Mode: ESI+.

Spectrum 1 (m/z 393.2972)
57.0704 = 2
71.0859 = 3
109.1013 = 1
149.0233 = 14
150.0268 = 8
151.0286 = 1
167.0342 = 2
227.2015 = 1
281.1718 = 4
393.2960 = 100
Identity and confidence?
Composition C22H42NaO4+; not identified further. Elutes at 530 s.

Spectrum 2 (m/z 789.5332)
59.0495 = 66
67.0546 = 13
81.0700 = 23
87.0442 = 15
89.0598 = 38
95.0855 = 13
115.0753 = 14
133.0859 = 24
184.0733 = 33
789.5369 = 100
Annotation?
Fragments with one fitting formula: 115.0753 C6H11O2+, 95.0855 C7H11+, 89.0598 C4H9O2+, 87.0442 C4H7O2+, 81.0700 C6H9+, 67.0546 C5H7+, 59.0495 C3H7O+. Possible markers: 89.0598 (polyethylene glycol unit). No formula scored well. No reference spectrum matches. Elutes at 531 s.

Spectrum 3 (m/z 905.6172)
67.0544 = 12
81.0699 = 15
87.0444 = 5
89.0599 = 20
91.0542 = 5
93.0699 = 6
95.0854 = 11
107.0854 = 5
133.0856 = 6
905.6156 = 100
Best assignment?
C46H90NaO15+; most likely C46H90O15 as [M+Na]+. No structure assigned. Another ion of the same compound would help confirm this. Elutes at 531 s.
Annotated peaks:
  67.0544 C5H7+
  81.0699 C6H9+
  87.0444 C4H7O2+
  89.0599 C4H9O2+
  91.0542 C7H7+
  93.0699 C7H9+
  95.0854 C7H11+
  107.0854 C8H11+
  905.6156 C46H90NaO15+ (precursor)

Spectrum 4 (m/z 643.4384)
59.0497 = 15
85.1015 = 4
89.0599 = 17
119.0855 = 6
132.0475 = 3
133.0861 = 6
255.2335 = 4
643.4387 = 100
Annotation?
[M+Na]+ of C33H64O10; a weak lead is CCCCCCCCCCCCCCCCCC(=O)OCCOCCOCCOCCOCCOCCOCCC(=O)O or something close to it. Another ion of the same compound would help confirm this. Elutes at 533 s.
Annotated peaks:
  59.0497 C3H7O+
  85.1015 C6H13+
  89.0599 C4H9O2+
  119.0855 C9H11+
  643.4387 C33H64NaO10+ (precursor)

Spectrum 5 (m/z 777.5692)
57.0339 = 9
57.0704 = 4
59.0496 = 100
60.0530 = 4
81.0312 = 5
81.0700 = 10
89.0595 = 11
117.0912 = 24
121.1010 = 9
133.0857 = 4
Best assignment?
[M+Na]+ of C40H82O12; a weak lead is CCCCCCCCCCCCCCCCCCOCCOCCOCCOCCOCCOCCOCCOCCOCCOCCOCCO or something close to it. Another ion of the same compound would help confirm this. Elutes at 533 s.
Annotated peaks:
  57.0339 C3H5O+
  57.0704 C4H9+
  59.0496 C3H7O+
  81.0312 C3H6NaO+
  81.0700 C6H9+
  89.0595 C4H9O2+
  117.0912 C6H13O2+
  121.1010 C9H13+

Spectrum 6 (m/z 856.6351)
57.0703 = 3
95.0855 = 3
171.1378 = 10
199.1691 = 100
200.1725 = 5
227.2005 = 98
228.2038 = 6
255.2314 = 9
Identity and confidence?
[M+NH4]+ of C44H86O14; probably CCCCCCCCCCCC(=O)OCCOCCOCCOCCOCCOCCOCCOCCOCCOCCOCCOC(=O)CCCCCCCCC or a near isomer. Elutes at 533 s.
Ranked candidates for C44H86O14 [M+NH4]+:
  77% CCCCCCCCCCCC(=O)OCCOCCOCCOCCOCCOCCOCCOCCOCCOCCOCCOC(=O)CCCCCCCCC
  23% something else
Annotated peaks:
  171.1378 C10H19O2+
  199.1691 C12H23O2+
  227.2005 C14H27O2+
  255.2314 C16H31O2+

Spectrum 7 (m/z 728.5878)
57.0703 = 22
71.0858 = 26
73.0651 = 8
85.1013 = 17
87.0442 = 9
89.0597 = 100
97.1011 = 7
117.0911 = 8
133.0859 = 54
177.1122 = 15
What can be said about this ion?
[M+NH4]+ of C38H78O11; a weak lead is CCCCCCCCCCCCCCCCCCOCCOCCOCCOCCOCCOCCOCCOCCOCCOCCO or something close to it. Likely class: Organooxygen compounds. Elutes at 533 s.
Ranked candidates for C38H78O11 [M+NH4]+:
  69% CCCCCCCCCCCCCCCCCCOCCOCCOCCOCCOCCOCCOCCOCCOCCOCCO
  31% something else
Annotated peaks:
  57.0703 C4H9+
  71.0858 C5H11+
  73.0651 C4H9O+
  85.1013 C6H13+
  87.0442 C4H7O2+
  97.1011 C7H13+
  117.0911 C6H13O2+

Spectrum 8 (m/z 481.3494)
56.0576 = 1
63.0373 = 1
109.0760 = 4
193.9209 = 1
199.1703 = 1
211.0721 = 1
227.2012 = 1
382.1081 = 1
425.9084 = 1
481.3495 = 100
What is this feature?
Composition C26H50NaO6+; not identified further. Another ion of the same compound would help confirm this. Elutes at 534 s.

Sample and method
Source: Homo sapiens
MS platform: Q Exactive
Study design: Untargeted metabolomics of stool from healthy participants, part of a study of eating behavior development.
Sample: method: C18 RP-UHPLC, Q Exactive, positive mode; extract: ethanol-water (9:1); material: stool; clinical group: healthy
Study: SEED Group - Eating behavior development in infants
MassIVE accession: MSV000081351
